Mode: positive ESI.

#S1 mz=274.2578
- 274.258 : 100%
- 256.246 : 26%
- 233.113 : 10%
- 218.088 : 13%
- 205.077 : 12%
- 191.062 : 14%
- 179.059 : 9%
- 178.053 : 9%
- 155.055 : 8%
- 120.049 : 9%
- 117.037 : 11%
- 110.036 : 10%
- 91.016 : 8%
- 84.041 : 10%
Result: Losses from the precursor: H2O to 256.246. RT 4.3 min.

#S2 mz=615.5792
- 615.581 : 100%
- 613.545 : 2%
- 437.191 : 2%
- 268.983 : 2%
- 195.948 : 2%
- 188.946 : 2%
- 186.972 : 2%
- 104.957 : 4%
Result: Likely inorganic or metal-containing ion. RT 8.8 min.

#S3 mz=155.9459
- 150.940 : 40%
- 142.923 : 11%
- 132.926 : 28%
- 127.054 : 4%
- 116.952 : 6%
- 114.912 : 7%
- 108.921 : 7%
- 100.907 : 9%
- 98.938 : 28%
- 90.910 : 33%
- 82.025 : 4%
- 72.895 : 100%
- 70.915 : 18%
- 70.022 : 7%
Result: Likely inorganic or metal-containing ion. RT 10.0 min.

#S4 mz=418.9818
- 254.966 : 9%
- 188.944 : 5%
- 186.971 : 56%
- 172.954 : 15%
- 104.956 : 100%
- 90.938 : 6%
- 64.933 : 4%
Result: Likely inorganic or metal-containing ion. RT 9.5 min.

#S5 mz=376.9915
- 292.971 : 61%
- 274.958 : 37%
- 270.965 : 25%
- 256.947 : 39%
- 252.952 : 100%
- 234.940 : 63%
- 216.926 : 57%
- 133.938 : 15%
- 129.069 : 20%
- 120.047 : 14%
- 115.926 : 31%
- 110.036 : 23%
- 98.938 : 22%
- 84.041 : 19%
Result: Likely inorganic or metal-containing ion. RT 9.8 min.

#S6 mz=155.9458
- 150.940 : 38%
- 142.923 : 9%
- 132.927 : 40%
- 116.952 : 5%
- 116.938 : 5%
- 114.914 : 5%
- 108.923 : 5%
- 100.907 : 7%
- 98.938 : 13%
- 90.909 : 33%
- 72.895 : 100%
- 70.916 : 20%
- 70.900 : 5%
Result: Likely inorganic or metal-containing ion. RT 9.6 min.

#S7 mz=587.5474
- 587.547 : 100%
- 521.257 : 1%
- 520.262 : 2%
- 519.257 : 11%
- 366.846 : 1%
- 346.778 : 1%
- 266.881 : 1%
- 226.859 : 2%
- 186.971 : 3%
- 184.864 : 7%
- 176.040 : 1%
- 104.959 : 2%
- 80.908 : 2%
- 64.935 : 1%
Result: Likely inorganic or metal-containing ion. A better scan would help confirm this. RT 7.0 min.

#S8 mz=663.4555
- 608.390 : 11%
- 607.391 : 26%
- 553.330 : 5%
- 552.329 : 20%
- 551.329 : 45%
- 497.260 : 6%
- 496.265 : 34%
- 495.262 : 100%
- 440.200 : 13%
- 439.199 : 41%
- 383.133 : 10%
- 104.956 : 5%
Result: Best ion formula, uncertain: C42H64O4P+. The call may need more than this one scan. RT 8.5 min.

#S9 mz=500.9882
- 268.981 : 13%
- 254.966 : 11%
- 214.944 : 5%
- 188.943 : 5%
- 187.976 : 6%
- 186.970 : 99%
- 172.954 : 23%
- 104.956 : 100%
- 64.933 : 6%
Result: Likely inorganic or metal-containing ion. RT 9.5 min.

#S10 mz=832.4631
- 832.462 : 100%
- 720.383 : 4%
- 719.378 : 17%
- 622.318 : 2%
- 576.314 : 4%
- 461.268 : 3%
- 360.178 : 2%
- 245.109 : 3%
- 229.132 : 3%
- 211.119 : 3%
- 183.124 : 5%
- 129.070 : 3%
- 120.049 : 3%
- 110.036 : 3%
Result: No confident match or formula. RT 4.0 min.

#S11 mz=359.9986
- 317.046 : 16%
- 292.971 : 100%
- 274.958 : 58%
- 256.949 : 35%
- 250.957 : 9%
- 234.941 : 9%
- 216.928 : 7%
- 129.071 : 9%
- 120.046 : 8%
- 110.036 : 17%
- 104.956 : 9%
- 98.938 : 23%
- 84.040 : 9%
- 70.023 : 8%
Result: Likely inorganic or metal-containing ion. RT 9.8 min.

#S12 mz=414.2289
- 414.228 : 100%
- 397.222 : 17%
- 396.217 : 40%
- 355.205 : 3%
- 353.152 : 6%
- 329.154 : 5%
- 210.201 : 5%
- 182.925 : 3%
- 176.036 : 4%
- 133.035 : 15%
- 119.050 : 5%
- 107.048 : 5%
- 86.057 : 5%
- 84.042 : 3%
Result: Best ion formula, uncertain: C24H32NO5+. RT 4.8 min.

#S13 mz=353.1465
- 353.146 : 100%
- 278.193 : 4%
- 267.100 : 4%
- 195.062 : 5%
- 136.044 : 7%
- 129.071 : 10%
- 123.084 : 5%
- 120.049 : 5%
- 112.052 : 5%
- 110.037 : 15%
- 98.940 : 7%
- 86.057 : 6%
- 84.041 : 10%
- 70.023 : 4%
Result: No confident match or formula. RT 4.2 min.

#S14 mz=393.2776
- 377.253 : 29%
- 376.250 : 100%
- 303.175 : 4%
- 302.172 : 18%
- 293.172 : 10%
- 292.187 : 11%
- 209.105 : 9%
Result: Losses from the precursor: NH3 to 376.250. Formula candidates: C19H41N2O4S+, score 0.49; C22H37N2O4+, score 0.28. RT 4.4 min.

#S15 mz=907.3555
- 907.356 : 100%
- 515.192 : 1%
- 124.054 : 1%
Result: Best ion formula, uncertain: C42H60NaO20+. A better scan would help confirm this. RT 6.5 min.
Peak assignments: m/z 515.192 C27H31O10+; m/z 907.356 precursor

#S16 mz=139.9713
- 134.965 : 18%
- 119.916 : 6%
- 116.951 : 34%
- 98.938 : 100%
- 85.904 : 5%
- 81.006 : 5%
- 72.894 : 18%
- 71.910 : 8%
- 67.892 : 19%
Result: Likely inorganic or metal-containing ion. RT 9.7 min.

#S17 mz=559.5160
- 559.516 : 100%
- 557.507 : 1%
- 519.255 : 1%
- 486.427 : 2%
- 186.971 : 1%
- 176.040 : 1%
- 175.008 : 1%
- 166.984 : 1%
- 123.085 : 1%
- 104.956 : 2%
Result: Likely inorganic or metal-containing ion. A better scan would help confirm this. RT 8.5 min.

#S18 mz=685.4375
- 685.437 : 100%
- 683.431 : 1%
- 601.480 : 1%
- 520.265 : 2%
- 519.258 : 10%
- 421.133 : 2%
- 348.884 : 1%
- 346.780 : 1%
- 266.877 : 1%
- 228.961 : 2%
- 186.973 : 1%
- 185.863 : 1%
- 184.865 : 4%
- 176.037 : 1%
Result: Best ion formula, uncertain: C42H63NaO4P+. This ion alone may not settle the call. RT 6.9 min.

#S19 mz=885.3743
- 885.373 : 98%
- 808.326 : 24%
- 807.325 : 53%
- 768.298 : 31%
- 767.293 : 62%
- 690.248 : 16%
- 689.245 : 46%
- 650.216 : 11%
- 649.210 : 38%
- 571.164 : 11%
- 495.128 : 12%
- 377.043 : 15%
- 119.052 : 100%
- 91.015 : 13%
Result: Best ion formula, uncertain: C42H61O20+. This ion alone may not settle the call. RT 6.6 min.

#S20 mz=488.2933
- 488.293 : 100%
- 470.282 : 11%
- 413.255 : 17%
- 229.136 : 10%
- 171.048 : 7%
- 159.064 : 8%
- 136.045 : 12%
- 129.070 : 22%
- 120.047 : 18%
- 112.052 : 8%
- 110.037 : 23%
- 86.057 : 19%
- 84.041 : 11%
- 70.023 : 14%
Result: Losses from the precursor: H2O to 470.282. RT 3.8 min.

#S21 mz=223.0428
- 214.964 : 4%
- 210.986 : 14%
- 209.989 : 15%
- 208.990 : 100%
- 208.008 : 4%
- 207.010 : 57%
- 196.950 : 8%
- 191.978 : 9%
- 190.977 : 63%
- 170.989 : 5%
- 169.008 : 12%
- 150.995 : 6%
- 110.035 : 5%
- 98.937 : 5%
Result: Likely inorganic or metal-containing ion. A better scan would help confirm this. RT 4.0 min.

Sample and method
Organism or sample type: Paenibacillus
Mass spectrometer: impact HD
Medium: Nutrient Broth
Treatment: coffee extract
Time: 96 h
Material: bacterial culture extract
Study: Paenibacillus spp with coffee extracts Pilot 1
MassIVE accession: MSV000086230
